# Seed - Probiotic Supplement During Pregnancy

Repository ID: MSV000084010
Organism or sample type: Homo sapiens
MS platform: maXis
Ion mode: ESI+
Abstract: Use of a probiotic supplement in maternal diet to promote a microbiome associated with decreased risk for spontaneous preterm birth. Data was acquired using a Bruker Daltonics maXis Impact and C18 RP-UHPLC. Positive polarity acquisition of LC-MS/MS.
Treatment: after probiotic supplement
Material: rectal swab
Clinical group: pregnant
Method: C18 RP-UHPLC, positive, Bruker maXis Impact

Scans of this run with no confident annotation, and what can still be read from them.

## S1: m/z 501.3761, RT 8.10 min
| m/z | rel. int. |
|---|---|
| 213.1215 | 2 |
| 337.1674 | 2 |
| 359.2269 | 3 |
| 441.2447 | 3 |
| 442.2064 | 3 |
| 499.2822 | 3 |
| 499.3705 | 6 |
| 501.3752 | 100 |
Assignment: Best ion formula, uncertain: C28H53O7+. This ion alone may not settle the call.

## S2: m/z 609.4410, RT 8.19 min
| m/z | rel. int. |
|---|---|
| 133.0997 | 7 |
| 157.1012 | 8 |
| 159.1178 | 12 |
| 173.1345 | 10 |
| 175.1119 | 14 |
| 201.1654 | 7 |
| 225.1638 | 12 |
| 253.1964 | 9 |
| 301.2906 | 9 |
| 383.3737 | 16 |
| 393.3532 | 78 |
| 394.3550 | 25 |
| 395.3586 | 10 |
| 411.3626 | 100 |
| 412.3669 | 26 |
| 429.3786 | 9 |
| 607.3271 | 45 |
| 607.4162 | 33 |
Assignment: Best ion formula, uncertain: C35H61O8+.

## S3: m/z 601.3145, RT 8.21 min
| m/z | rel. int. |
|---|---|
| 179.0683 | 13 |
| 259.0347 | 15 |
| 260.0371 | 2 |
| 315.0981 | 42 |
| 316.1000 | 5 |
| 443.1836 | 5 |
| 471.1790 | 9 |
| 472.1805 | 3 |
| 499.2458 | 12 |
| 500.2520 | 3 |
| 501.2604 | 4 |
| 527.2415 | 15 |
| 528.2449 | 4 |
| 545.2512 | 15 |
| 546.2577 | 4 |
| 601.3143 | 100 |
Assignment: C28H51NaO10P+; most likely C28H51O10P as [M+Na]+. No structure assigned. A better scan would help confirm this.
Peak formulas, by exact mass: 601.3143 = precursor; 545.2512 = C24H43NaO10P+ (loss of C4H8); 527.2415 = C24H41NaO9P+ (loss of C4H10O); 471.1790 = C20H33NaO9P+; 443.1836 = C19H33NaO8P+; 179.0683 = C8H12NaO3+

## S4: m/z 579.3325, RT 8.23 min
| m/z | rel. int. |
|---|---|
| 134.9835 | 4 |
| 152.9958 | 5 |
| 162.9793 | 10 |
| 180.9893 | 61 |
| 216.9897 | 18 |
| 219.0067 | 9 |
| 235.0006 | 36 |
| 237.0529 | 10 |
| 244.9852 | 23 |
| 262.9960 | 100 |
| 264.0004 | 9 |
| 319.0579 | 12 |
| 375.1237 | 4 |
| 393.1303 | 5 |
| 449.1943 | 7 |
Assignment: C28H52O10P+; most likely C28H51O10P as [M+H]+. No structure assigned. A better scan would help confirm this.
Peak formulas, by exact mass: 449.1943 = C20H34O9P+; 393.1303 = C16H26O9P+; 244.9852 = C8H6O7P+; 216.9897 = C7H6O6P+; 180.9893 = C4H6O6P+; 162.9793 = C4H4O5P+; 152.9958 = C3H6O5P+; 134.9835 = C3H4O4P+
Possible structures for C28H51O10P [M+H]+ (probability): CCCCOC(=O)CC(C(=O)OCCCC)P(=O)(OCCCC)C(CC(=O)OCCCC)C(=O)OCCCC (in silico) (13%); other (87%)

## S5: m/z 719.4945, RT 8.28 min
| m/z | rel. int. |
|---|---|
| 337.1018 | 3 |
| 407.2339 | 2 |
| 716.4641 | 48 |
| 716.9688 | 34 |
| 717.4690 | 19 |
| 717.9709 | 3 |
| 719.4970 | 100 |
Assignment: Best ion formula, uncertain: C36H72NaO12+.

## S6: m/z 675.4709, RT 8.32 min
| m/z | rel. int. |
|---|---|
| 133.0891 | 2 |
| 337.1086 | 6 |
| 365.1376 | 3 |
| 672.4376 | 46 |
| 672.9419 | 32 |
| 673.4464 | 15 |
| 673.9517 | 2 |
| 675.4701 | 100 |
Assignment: Best ion formula, uncertain: C34H68NaO11+.

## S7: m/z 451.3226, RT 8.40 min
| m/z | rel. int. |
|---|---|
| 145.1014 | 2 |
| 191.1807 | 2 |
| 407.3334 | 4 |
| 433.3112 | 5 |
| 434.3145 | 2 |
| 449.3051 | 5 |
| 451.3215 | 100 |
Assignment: Best ion formula, uncertain: C30H43O3+.
Peak formulas, by exact mass: 451.3215 = precursor; 433.3112 = C30H41O2+ (loss of H2O); 407.3334 = C29H43O+ (loss of CO2); 191.1807 = C14H23+; 145.1014 = C11H13+

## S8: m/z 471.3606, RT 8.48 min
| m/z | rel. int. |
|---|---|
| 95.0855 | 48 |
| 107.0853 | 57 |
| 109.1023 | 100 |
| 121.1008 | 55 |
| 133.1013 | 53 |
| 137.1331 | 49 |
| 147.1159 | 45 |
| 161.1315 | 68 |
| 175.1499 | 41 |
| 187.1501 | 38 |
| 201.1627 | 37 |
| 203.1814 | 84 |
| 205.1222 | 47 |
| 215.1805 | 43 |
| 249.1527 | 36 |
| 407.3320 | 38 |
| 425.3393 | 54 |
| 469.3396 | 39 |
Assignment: By mass alone: 109.1023 C8H13+. Ranked ion formulas (unconfirmed): C29H47N2O3+, score 0.12.

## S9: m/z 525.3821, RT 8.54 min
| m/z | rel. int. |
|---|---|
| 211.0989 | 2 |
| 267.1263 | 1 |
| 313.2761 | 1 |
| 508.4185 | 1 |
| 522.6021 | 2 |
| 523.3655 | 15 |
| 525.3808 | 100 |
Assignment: Best ion formula, uncertain: C28H54NaO7+. A better scan would help confirm this.

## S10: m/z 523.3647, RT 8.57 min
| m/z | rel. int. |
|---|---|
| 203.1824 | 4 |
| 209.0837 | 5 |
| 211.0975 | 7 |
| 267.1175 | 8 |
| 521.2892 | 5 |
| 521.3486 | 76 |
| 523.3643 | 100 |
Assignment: Best ion formula, uncertain: C28H52NaO7+. A better scan would help confirm this.

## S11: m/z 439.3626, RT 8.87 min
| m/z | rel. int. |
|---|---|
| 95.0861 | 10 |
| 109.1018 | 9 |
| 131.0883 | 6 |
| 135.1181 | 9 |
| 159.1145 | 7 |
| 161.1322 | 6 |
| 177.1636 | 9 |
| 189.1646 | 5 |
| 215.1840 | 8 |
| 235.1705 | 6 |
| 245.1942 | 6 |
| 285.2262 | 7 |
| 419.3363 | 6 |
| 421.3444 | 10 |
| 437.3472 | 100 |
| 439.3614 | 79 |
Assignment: C30H47O2+; most likely C30H46O2 as [M+H]+. No structure assigned.

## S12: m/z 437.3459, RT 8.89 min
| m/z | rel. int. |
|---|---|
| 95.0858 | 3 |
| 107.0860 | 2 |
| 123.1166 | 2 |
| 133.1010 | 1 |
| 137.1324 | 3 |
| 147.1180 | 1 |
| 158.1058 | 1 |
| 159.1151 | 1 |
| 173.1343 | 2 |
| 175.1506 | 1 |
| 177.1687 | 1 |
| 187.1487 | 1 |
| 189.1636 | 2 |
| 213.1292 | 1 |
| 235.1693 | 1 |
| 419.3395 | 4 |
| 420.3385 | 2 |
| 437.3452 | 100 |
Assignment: Best ion formula, uncertain: C30H45O2+.
Peak formulas, by exact mass: 437.3452 = precursor; 235.1693 = C15H23O2+; 213.1292 = C15H17O+; 189.1636 = C14H21+; 187.1487 = C14H19+; 173.1343 = C13H17+; 147.1180 = C11H15+; 137.1324 = C10H17+; 133.1010 = C10H13+; 123.1166 = C9H15+; 107.0860 = C8H11+; 95.0858 = C7H11+

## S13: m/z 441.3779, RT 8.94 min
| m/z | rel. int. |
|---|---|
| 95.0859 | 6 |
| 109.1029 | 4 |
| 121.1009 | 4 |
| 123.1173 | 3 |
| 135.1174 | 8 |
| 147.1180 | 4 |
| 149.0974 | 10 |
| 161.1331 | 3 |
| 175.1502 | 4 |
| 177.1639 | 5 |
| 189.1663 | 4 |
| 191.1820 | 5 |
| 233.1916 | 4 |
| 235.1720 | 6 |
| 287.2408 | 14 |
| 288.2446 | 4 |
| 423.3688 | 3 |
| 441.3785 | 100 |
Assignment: Likely 11-oxo-alpha-amyrin, CC1CCC2(C)CCC3(C)C(=CC(=O)C4C5(C)CCC(O)C(C)(C)C5CCC43C)C2C1C (C30H48O2, [M+H]+). Likely class: Prenol lipids.
Peak formulas, by exact mass: 441.3785 = precursor; 287.2408 = C20H31O+; 235.1720 = C15H23O2+; 233.1916 = C16H25O+; 189.1663 = C14H21+; 177.1639 = C13H21+; 175.1502 = C13H19+; 161.1331 = C12H17+; 149.0974 = C10H13O+; 147.1180 = C11H15+; 135.1174 = C10H15+; 123.1173 = C9H15+; 121.1009 = C9H13+; 109.1029 = C8H13+; 95.0859 = C7H11+
Possible structures for C30H48O2 [M+H]+ (probability): 11-oxo-alpha-amyrin, CC1CCC2(C)CCC3(C)C(=CC(=O)C4C5(C)CCC(O)C(C)(C)C5CCC43C)C2C1C (71%); 11-oxo-beta-amyrin, CC1(C)CCC2(C)CCC3(C)C(=CC(=O)C4C5(C)CCC(O)C(C)(C)C5CCC43C)C2C1 (16%); other (13%)

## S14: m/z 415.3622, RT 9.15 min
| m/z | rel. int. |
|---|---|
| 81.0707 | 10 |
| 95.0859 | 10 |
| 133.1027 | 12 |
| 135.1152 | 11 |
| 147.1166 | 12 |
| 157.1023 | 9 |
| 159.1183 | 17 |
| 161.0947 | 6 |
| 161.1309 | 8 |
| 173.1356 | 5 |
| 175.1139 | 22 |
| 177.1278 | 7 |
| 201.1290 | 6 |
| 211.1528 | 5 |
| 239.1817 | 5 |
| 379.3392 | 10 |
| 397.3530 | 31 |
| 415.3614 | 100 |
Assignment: Best ion formula, uncertain: C28H47O2+. A better scan would help confirm this.
Peak formulas, by exact mass: 415.3614 = precursor; 379.3392 = C28H43+ (loss of 2 H2O); 201.1290 = C14H17O+; 177.1278 = C12H17O+; 175.1139 = C12H15O+; 161.1309 = C12H17+; 161.0947 = C11H13O+; 159.1183 = C12H15+; 157.1023 = C12H13+; 147.1166 = C11H15+; 135.1152 = C10H15+; 133.1027 = C10H13+; 95.0859 = C7H11+; 81.0707 = C6H9+
Possible structures for C28H46O2 [M+H]+ (probability): CC(C)=C(C)CCC(C)C1C(O)CC2C3CC=C4CC(O)CCC4(C)C3CCC21C (5%); CC(C)C(C)C(O)CC(C)C1CCC2C3=CC=C4CC(O)CCC4(C)C3CCC21C (4%); C=C(CCC(C)C1CCC2C3=C(CCC21C)C1(C)CCC(O)CC1C(O)C3)C(C)C (4%); other (87%)

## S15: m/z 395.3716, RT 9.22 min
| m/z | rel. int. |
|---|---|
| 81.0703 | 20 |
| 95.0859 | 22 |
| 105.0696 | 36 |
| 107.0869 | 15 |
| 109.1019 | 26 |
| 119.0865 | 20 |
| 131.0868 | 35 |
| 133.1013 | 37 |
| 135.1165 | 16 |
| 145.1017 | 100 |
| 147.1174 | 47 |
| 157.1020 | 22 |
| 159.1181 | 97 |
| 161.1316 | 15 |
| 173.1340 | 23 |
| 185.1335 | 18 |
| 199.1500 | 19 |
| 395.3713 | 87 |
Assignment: Best ion formula, uncertain: C29H47+. A better scan would help confirm this.
Peak formulas, by exact mass: 395.3713 = precursor; 199.1500 = C15H19+; 185.1335 = C14H17+; 173.1340 = C13H17+; 161.1316 = C12H17+; 159.1181 = C12H15+; 157.1020 = C12H13+; 147.1174 = C11H15+; 145.1017 = C11H13+; 135.1165 = C10H15+; 133.1013 = C10H13+; 131.0868 = C10H11+; 119.0865 = C9H11+; 109.1019 = C8H13+; 107.0869 = C8H11+; 105.0696 = C8H9+; 95.0859 = C7H11+; 81.0703 = C6H9+
Possible structures (probability): Ikshusterol, CCC(CCC(C)C1CCC2C3C(O)C=C4CC(O)CCC4(C)C3CCC12C)C(C)C as [M+H-2H2O]+ (15%); Stigmast-4-ene-3,6-diol, CCC(CCC(C)C1CCC2C3CC(O)C4=CC(O)CCC4(C)C3CCC12C)C(C)C as [M+H-2H2O]+ (4%); CCC(CCC(C)C1CCC2C3C=CC4=CC=CCC4(C)C3CCC12C)C(C)C as [M+H]+ (3%); other (78%)

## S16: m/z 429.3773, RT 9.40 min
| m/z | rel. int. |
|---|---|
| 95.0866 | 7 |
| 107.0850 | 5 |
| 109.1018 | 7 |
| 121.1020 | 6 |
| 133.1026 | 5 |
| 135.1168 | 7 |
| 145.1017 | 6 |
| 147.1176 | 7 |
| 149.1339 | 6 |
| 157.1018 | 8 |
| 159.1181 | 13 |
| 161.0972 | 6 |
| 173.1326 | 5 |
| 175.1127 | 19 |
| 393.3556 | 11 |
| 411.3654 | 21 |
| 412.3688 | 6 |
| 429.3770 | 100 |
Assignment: [M+H]+ of C29H48O2; a weak lead is CCC(CCC(C)C1CCC2C3C(=O)C=C4CC(O)CCC4(C)C3CCC12C)C(C)C or something close to it.
Peak formulas, by exact mass: 429.3770 = precursor; 411.3654 = C29H47O+ (loss of H2O); 393.3556 = C29H45+ (loss of 2 H2O); 175.1127 = C12H15O+; 173.1326 = C13H17+; 161.0972 = C11H13O+; 159.1181 = C12H15+; 157.1018 = C12H13+; 149.1339 = C11H17+; 147.1176 = C11H15+; 145.1017 = C11H13+; 135.1168 = C10H15+; 133.1026 = C10H13+; 121.1020 = C9H13+; 109.1018 = C8H13+; 107.0850 = C8H11+; 95.0866 = C7H11+
Possible structures for C29H48O2 [M+H]+ (probability): CCC(CCC(C)C1CCC2C3C(=O)C=C4CC(O)CCC4(C)C3CCC12C)C(C)C (24%); 6alpha-hydroxystigmast-4-en-3-one, CCC(CCC(C)C1CCC2C3CC(O)C4=CC(=O)CCC4(C)C3CCC12C)C(C)C (10%); CCC(CCC(C)C1CCC2C3C(C=O)=C4CC(O)CCC4(C)C3CCC12C)C(C)C (5%); other (61%)

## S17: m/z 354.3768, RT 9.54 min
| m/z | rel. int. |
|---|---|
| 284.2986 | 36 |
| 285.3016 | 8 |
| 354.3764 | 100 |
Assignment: C23H48NO+; most likely C23H47NO as [M+H]+. No structure assigned. A better scan would help confirm this.
Peak formulas, by exact mass: 354.3764 = precursor; 284.2986 = C18H38NO+ (loss of C5H10)
Possible structures for C23H47NO [M+H]+ (probability): amylamine-C18:0, CCCCCCCCCCCCCCCCCC(=O)NCCCCC (14%); N-(3-methylbutyl)octadecanamide, CCCCCCCCCCCCCCCCCC(=O)NCCC(C)C (4%); other (82%)

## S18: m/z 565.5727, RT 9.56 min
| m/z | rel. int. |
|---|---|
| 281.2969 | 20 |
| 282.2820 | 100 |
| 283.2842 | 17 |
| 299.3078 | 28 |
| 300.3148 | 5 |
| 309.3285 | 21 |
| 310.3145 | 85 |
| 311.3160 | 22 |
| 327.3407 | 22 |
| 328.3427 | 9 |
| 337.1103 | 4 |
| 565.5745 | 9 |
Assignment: [M+H]+ of C36H72N2O2; a weak lead is N-[2-(hexadecanoylamino)ethyl]octadecanamide, CCCCCCCCCCCCCCCCCC(=O)NCCNC(=O)CCCCCCCCCCCCCCC or something close to it. A better scan would help confirm this.
Peak formulas, by exact mass: 327.3407 = C20H43N2O+; 310.3145 = C20H40NO+; 309.3285 = C20H41N2+; 299.3078 = C18H39N2O+; 282.2820 = C18H36NO+; 281.2969 = C18H37N2+
Possible structures for C36H72N2O2 [M+H]+ (probability): N-[2-(hexadecanoylamino)ethyl]octadecanamide, CCCCCCCCCCCCCCCCCC(=O)NCCNC(=O)CCCCCCCCCCCCCCC (67%); other (33%)

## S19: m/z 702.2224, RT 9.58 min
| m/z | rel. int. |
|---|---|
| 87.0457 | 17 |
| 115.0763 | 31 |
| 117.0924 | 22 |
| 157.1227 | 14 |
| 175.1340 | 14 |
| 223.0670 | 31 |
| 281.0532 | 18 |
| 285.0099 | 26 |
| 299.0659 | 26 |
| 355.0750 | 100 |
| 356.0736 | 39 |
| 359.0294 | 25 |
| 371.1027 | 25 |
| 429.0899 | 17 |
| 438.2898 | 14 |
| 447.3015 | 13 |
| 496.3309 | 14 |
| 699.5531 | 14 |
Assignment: Reads as siloxane background ion. A better scan would help confirm this.

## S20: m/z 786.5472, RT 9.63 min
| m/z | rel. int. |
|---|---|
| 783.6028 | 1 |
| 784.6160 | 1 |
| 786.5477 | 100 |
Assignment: Best ion formula, uncertain: C44H78NNaO7P+. This ion alone may not settle the call.

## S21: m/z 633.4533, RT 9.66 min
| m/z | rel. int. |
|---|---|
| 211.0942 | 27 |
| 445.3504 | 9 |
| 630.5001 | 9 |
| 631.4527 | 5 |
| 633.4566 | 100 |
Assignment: C39H62NaO5+; most likely C39H62O5 as [M+Na]+. No structure assigned. This ion alone may not settle the call.
Peak formulas, by exact mass: 445.3504 = C32H45O+; 211.0942 = C9H16NaO4+

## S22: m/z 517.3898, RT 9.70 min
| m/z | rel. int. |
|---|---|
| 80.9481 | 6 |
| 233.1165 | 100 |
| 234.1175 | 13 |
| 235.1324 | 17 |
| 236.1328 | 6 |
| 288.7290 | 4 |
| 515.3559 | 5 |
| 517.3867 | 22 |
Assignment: C30H54NaO5+; most likely C30H54O5 as [M+Na]+. No structure assigned. A better scan would help confirm this.

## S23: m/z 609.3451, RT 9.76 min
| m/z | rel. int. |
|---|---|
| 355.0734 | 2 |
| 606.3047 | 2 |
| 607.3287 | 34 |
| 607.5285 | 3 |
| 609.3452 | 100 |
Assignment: Best ion formula, uncertain: C34H50NaO8+.

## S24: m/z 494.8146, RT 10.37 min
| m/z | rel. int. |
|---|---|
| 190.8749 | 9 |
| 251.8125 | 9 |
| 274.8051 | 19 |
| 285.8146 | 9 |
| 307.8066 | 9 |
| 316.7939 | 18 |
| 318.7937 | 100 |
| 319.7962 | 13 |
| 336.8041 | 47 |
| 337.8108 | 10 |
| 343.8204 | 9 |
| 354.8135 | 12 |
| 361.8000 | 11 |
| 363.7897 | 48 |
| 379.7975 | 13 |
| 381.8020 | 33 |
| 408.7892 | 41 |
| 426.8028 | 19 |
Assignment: Reads as inorganic or metal-containing ion.

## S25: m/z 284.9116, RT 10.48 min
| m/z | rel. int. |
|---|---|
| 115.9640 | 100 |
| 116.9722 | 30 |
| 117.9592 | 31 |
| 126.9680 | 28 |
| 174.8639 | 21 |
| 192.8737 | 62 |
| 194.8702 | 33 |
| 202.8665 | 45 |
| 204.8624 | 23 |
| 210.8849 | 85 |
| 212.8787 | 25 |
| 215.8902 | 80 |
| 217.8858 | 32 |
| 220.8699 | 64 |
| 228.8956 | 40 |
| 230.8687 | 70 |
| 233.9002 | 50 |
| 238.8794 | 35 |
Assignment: Reads as inorganic or metal-containing ion.
